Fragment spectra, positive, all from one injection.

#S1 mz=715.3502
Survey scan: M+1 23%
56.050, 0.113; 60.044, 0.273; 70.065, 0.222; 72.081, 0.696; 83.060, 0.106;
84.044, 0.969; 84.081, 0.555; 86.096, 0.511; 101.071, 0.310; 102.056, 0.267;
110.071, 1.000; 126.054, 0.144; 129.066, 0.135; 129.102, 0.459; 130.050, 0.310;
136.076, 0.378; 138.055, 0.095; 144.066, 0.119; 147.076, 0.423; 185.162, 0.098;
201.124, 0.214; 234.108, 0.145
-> Low-mass fragments fit 147.076 C5H11N2O3+, 144.066 C6H10NO3+, 138.055 C7H8NO2+, 136.076 C8H10NO+, 130.050 C5H8NO3+, 129.102 C6H13N2O+, 129.066 C5H9N2O2+, 110.071 C5H8N3+, 101.071 C4H9N2O+, 86.096 C5H12N+, 84.081 C5H10N+, 84.044 C4H6NO+, 83.060 C4H7N2+, 72.081 C4H10N+, 70.065 C4H8N+, 60.044 C2H6NO+, 56.050 C3H6N+. Possible markers: 136.076 (tyrosine immonium), 110.071 (histidine immonium), 86.096 (leucine or isoleucine immonium). Ranked ion formulas (unconfirmed): C31H51N6O13+ (95% of fragment height). RT = 424 s Energy setting: 32.

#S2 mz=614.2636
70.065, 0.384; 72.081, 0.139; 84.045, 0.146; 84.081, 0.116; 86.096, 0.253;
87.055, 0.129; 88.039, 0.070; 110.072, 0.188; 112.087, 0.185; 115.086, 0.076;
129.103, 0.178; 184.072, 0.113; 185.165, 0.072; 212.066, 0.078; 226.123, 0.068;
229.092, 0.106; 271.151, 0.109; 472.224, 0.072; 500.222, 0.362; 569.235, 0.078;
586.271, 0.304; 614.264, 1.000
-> Mass differences fit CO to 586.271. Low-mass fragments fit 129.103 C6H13N2O+, 112.087 C5H10N3+, 110.072 C5H8N3+, 88.039 C3H6NO2+, 87.055 C3H7N2O+, 86.096 C5H12N+, 84.081 C5H10N+, 84.045 C4H6NO+, 72.081 C4H10N+, 70.065 C4H8N+. Possible markers: 110.072 (histidine immonium), 84.081 (lysine or pipecolate immonium), 84.045 (glutamate or glutamine fragment). Ranked ion formulas (unconfirmed): C30H40N5O7S+ (93% of fragment height). The spectrum may be mixed. RT = 424 s Energy setting: 32.

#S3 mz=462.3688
56.050, 0.127 = C3H6N+; 60.044, 0.071 = C2H6NO+; 70.065, 0.091 = C4H8N+; 72.081, 0.241 = C4H10N+; 74.060, 0.218 = C3H8NO+;
84.044, 0.434 = C4H6NO+; 84.081, 0.133 = C5H10N+; 86.097, 0.207 = C5H12N+; 101.071, 0.067 = C4H9N2O+; 110.071, 1.000 = C5H8N3+;
112.113, 0.115 = C7H14N+; 120.081, 0.100 = C8H10N+; 129.102, 0.100 = C6H13N2O+; 136.076, 0.348 = C8H10NO+; 165.053, 0.059;
182.081, 0.067 = C9H12NO3+; 201.123, 0.084 = C9H17N2O3+; 209.138, 0.100; 237.127, 0.083 = C17H17O+; 302.820, 0.074;
334.239, 0.136 = C20H32NO3+; 388.281, 0.061
-> Ion formula probably C27H48N3O3+. Confidence 0.51. The spectrum may be mixed. RT = 424 s Energy setting: 32.

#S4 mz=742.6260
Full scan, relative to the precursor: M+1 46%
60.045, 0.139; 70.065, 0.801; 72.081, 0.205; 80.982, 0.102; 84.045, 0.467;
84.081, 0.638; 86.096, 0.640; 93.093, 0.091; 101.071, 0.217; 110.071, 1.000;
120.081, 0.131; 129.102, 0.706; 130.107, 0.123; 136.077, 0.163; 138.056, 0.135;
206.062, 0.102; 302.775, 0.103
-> Low-mass fragments fit 129.102 C6H13N2O+, 120.081 C8H10N+, 110.071 C5H8N3+, 101.071 C4H9N2O+, 86.096 C5H12N+, 84.081 C5H10N+, 84.045 C4H6NO+, 72.081 C4H10N+, 70.065 C4H8N+, 60.045 C2H6NO+. Possible markers: 110.071 (histidine immonium), 86.096 (leucine or isoleucine immonium), 84.081 (lysine or pipecolate immonium). RT = 424 s Energy setting: 32.

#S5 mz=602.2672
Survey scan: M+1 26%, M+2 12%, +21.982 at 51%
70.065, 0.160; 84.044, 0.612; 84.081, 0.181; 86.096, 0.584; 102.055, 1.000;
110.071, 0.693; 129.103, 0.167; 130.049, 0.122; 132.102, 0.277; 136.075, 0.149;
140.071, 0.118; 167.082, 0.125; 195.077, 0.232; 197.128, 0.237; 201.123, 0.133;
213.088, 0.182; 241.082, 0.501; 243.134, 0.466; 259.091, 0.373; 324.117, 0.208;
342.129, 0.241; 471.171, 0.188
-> Low-mass fragments fit 167.082 C8H11N2O2+, 140.071 C7H10NO2+, 136.075 C8H10NO+, 132.102 C6H14NO2+, 129.103 C6H13N2O+, 110.071 C5H8N3+, 102.055 C4H8NO2+, 86.096 C5H12N+, 84.081 C5H10N+, 84.044 C4H6NO+, 70.065 C4H8N+. Possible markers: 110.071 (histidine immonium), 86.096 (leucine or isoleucine immonium), 84.081 (lysine or pipecolate immonium). Ranked ion formulas (unconfirmed): C25H40N5O12+ (100% of fragment height). RT = 425 s Energy setting: 32.

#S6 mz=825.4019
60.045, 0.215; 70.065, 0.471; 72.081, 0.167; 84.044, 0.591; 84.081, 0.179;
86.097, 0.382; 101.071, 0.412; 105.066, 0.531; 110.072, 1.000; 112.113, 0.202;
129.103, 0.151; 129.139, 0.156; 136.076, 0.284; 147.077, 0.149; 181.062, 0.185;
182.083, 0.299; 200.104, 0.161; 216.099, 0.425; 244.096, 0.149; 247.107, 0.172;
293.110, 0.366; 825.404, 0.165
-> Low-mass fragments fit 136.076 C8H10NO+, 129.139 C7H17N2+, 129.103 C6H13N2O+, 112.113 C7H14N+, 110.072 C5H8N3+, 105.066 C3H9N2O2+, 101.071 C4H9N2O+, 86.097 C5H12N+, 84.081 C5H10N+, 84.044 C4H6NO+, 72.081 C4H10N+, 70.065 C4H8N+, 60.045 C2H6NO+. Possible markers: 136.076 (tyrosine immonium), 110.072 (histidine immonium), 86.097 (leucine or isoleucine immonium). The spectrum may be mixed. RT = 425 s Energy setting: 32.

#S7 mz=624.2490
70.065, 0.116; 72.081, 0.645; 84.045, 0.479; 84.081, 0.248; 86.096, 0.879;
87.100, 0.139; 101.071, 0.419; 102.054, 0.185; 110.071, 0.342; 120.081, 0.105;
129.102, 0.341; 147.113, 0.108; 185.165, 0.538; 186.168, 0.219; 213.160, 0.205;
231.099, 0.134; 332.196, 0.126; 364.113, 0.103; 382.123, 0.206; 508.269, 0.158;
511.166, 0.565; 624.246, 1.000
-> Low-mass fragments fit 147.113 C6H15N2O2+, 129.102 C6H13N2O+, 120.081 C8H10N+, 110.071 C5H8N3+, 102.054 C4H8NO2+, 101.071 C4H9N2O+, 86.096 C5H12N+, 84.081 C5H10N+, 84.045 C4H6NO+, 72.081 C4H10N+, 70.065 C4H8N+. Possible markers: 110.071 (histidine immonium), 86.096 (leucine or isoleucine immonium), 84.081 (lysine or pipecolate immonium). The spectrum may be mixed. RT = 426 s Energy setting: 32.

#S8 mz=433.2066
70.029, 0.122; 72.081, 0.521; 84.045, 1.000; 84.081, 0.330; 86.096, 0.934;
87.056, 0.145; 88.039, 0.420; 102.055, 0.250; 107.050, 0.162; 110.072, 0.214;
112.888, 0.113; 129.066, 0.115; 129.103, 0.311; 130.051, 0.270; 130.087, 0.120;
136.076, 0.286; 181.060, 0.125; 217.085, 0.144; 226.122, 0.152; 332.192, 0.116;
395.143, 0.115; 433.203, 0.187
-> Low-mass fragments fit 129.066 C5H9N2O2+, 107.050 C7H7O+, 102.055 C4H8NO2+, 88.039 C3H6NO2+, 86.096 C5H12N+, 84.081 C5H10N+, 84.045 C4H6NO+, 72.081 C4H10N+, 70.029 C3H4NO+. Possible markers: 86.096 (leucine or isoleucine immonium), 84.081 (lysine or pipecolate immonium), 84.045 (glutamate or glutamine fragment). The spectrum may be mixed. RT = 426 s Energy setting: 32.

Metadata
MS platform: Thermo Q Exactive HF-X Orbitrap
Study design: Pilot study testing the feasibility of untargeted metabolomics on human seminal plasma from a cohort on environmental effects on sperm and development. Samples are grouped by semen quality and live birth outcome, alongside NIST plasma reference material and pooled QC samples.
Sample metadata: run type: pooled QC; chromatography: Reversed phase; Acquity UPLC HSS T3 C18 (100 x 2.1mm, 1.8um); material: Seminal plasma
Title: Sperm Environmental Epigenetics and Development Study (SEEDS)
